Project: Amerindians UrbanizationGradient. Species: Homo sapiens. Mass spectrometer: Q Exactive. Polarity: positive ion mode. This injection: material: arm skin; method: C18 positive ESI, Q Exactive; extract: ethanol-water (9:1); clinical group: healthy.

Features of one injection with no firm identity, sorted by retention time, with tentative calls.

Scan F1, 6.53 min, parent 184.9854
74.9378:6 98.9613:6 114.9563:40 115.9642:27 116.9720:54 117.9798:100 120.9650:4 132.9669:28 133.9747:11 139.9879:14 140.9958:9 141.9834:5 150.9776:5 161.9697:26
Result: Reads as inorganic or metal-containing ion. (p = 0.80)

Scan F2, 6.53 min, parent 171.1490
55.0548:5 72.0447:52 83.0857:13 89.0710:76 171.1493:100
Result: Likely formula C9H18N2O ([M+H]+, ion C9H19N2O+). (p = 0.90).
Peaks: 55.0548: C4H7+; 72.0447: C3H6NO+; 83.0857: C6H11+; 89.0710: C3H9N2O+; 171.1493: precursor
Structure candidates for C9H18N2O [M+H]+, most likely first: 28% 3-Cyclohexyl-1,1-dimethylurea, CN(C)C(=O)NC1CCCCC1; 72% something else

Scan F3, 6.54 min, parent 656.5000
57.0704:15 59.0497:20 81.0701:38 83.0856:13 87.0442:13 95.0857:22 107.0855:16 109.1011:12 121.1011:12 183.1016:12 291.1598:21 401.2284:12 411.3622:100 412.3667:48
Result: By mass alone: 109.1011 C8H13+, 107.0855 C8H11+, 95.0857 C7H11+, 87.0442 C4H7O2+, 83.0856 C6H11+, 81.0701 C6H9+, 59.0497 C3H7O+, 57.0704 C4H9+. Tentative formulas, best first: C39H66N3O5+ (score 0.13, explains 96%). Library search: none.

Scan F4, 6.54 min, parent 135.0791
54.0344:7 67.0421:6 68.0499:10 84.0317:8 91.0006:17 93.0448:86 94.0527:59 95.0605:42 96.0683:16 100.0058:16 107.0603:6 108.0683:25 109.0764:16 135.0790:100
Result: Mass differences fit HCN to 108.0683. By mass alone: 107.0603 C6H7N2+, 95.0605 C5H7N2+, 93.0448 C5H5N2+, 68.0499 C4H6N+. No formula scored well. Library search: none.

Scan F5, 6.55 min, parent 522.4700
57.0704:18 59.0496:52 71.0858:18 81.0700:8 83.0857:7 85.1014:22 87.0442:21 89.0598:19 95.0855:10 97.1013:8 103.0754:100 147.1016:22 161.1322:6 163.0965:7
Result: By mass alone: 161.1322 C12H17+, 97.1013 C7H13+, 95.0855 C7H11+, 89.0598 C4H9O2+, 87.0442 C4H7O2+, 85.1014 C6H13+, 83.0857 C6H11+, 81.0700 C6H9+, 71.0858 C5H11+, 59.0496 C3H7O+, 57.0704 C4H9+. No formula scored well. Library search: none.

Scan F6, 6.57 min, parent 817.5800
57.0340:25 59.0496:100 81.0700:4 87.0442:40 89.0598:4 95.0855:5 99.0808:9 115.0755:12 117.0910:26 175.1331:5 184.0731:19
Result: Tentative composition C48H81O10+. (p = 0.59).
Peaks: 57.0340: C3H5O+; 59.0496: C3H7O+; 81.0700: C6H9+; 87.0442: C4H7O2+; 95.0855: C7H11+; 99.0808: C6H11O+; 115.0755: C6H11O2+; 117.0910: C6H13O2+; 175.1331: C9H19O3+; 184.0731: C9H12O4+•

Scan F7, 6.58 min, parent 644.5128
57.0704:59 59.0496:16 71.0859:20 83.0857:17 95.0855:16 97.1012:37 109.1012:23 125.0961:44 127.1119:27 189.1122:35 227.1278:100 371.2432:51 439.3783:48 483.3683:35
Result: Likely formula C36H66O8 ([M+NH4]+, ion C36H70NO8+). Class: Glycerolipids. (p = 1.00).
Peaks: 57.0704: C4H9+; 59.0496: C3H7O+; 71.0859: C5H11+; 83.0857: C6H11+; 95.0855: C7H11+; 97.1012: C7H13+; 109.1012: C8H13+; 127.1119: C8H15O+; 189.1122: C9H17O4+; 227.1278: C12H19O4+; 371.2432: C20H35O6+; 439.3783: C27H51O4+; 483.3683: C28H51O6+

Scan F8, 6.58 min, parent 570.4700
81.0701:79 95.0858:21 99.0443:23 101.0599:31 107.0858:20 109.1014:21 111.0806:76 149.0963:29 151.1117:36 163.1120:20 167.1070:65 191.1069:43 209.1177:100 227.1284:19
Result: By mass alone: 109.1014 C8H13+, 107.0858 C8H11+, 101.0599 C5H9O2+, 99.0443 C5H7O2+, 95.0858 C7H11+, 81.0701 C6H9+. Tentative formulas, best first: C33H64NO6+ (score 0.45, explains 100%). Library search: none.
